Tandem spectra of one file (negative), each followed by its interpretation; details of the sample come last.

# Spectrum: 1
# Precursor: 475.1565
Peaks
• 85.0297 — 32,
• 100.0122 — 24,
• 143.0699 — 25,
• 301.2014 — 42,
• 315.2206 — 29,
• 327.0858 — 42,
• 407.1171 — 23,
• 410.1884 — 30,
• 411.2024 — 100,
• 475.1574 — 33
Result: Ion formula probably C22H28NaO10-. Another ion of the same compound would help confirm this. Some main peaks are unassigned, so the spectrum may be mixed. Retention 6.1 min. CE 15.

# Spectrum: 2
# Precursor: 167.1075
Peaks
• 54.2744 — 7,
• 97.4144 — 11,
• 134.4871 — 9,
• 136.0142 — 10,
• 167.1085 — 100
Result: Ion formula C10H15O2-; adduct and structure open. A better scan would help confirm this. Retention 6.2 min. CE 15.

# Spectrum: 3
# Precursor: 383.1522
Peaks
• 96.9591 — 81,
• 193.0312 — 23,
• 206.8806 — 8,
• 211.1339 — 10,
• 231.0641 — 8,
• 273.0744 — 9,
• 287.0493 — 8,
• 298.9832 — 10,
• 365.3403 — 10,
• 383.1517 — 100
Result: Ion C19H27O6S-, likely [M-H]- of C19H28O6S; structure open. Class: Steroids and steroid derivatives. A better scan would help confirm this. Estimated probability 0.91. Retention 6.2 min. CE 15.
Ranked candidates for C19H28O6S [M-H]-: 0.20 3beta-sulfooxy-16alpha-hydroxy-androst-5-en-17-one, CC12CCC3C(CC=C4CC(OS(=O)(=O)O)CCC43C)C1CC(O)C2=O; 0.06 CC12CCC3C(C(O)C=C4CC(OS(=O)(=O)O)CCC43C)C1CCC2=O; 0.05 CC12CCC3C(CC=C4CC(O)(OS(=O)(=O)O)CCC43C)C1CCC2=O; 0.05 11-ketoetiocholanolone sulfate, CC12CC(=O)C3C(CCC4CC(OS(=O)(=O)O)CCC43C)C1CCC2=O; 0.04 19-hydroxy-17-oxoandrost-5-en-3-yl sulfuric acid, CC12CCC3C(CC=C4CC(OS(=O)(=O)O)CCC43CO)C1CCC2=O; 0.60 something else

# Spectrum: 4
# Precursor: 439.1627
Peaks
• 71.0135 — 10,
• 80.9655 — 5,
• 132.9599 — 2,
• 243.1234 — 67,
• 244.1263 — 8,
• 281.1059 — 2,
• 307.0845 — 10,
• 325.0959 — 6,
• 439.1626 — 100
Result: Ion formula probably C21H27O10-. A better scan would help confirm this. Estimated probability 0.70. Retention 6.2 min. CE 15.

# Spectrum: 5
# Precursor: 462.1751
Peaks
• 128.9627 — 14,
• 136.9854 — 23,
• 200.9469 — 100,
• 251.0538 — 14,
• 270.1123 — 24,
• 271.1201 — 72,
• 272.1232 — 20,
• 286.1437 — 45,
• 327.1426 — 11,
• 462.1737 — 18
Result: Neutral losses: C6H8O6 to 286.1437. Ion formula probably C23H28NO9-. A better scan would help confirm this. Retention 6.3 min. CE 15.

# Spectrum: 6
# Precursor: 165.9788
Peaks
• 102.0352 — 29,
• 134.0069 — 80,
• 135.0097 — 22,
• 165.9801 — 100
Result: Likely 2-Mercaptobenzothiazole, Sc1nc2ccccc2s1 or a close isomer (C7H5NS2, [M-H]-). Class: Benzothiazoles. Estimated probability 0.74. Retention 6.3 min. CE 15.
Ranked candidates for C7H5NS2 [M-H]-: 0.43 2-Mercaptobenzothiazole, Sc1nc2ccccc2s1; 0.06 1,2-benzodithiol-3-imine, N=c1ssc2ccccc12; 0.51 something else

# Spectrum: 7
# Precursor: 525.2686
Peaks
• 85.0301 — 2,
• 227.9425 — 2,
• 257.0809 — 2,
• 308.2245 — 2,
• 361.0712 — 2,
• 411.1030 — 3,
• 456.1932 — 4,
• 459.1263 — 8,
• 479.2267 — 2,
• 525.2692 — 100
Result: Neutral losses: C2H6O to 479.2267. Ion formula probably C27H41O10-. A better scan would help confirm this. Retention 6.4 min. CE 15.

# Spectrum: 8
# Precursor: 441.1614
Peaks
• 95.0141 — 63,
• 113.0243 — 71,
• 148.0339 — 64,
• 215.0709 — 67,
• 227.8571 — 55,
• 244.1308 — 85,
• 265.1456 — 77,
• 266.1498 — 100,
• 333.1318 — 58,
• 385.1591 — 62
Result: Not annotated. Retention 6.4 min. CE 15.

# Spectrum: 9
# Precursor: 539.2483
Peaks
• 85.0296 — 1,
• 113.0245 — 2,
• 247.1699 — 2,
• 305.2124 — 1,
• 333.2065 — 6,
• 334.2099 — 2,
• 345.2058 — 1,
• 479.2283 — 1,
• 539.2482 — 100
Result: Neutral losses: C2H4O2 to 479.2283. Ion formula probably C27H39O11-. Another ion of the same compound would help confirm this. Estimated probability 0.63. Retention 6.4 min. CE 15.

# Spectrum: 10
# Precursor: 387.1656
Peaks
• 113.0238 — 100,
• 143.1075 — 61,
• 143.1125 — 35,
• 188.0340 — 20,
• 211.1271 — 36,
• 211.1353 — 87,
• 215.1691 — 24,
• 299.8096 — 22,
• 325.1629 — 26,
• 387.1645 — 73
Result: Neutral losses: C6H8O6 to 211.1353. Ion formula probably C18H27O9-. Retention 6.4 min. CE 15.

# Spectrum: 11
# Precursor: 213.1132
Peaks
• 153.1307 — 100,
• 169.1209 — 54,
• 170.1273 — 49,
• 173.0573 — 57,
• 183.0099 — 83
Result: Ion formula probably C11H17O4-. Some main peaks are unassigned, so the spectrum may be mixed. Retention 6.5 min. CE 15.

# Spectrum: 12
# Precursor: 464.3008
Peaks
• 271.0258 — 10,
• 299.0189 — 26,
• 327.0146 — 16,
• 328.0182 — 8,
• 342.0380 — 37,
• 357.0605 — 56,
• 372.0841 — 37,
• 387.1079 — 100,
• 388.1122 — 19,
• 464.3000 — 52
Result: Ion formula probably C26H42NO6-. A better scan would help confirm this. Some main peaks are unassigned, so the spectrum may be mixed. Retention 6.5 min. CE 15.

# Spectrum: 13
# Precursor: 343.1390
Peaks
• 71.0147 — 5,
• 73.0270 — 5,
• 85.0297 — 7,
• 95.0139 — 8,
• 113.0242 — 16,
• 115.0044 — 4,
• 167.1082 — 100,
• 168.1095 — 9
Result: Neutral losses: C6H8O6 to 167.1082. Ion C16H23O8-, likely [M-H]- of C16H24O8; structure open. A better scan would help confirm this. Estimated probability 0.93. Retention 6.5 min. CE 15.

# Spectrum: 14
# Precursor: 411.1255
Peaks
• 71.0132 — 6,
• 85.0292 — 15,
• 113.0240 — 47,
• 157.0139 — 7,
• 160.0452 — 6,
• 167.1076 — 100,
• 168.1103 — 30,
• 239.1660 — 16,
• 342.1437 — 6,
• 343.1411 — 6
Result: Ion C17H24NaO10-, likely [M-H+HCOONa]- of C16H24O8; structure open. Another ion of the same compound would help confirm this. Estimated probability 0.85. Retention 6.6 min. CE 15.

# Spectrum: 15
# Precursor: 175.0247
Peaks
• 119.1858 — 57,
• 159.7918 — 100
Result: Ion formula C6H7O6-; adduct and structure open. A better scan would help confirm this. Some main peaks are unassigned, so the spectrum may be mixed. Retention 6.6 min. CE 15.

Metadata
Mass spectrometer: Waters SYNAPT G2-S
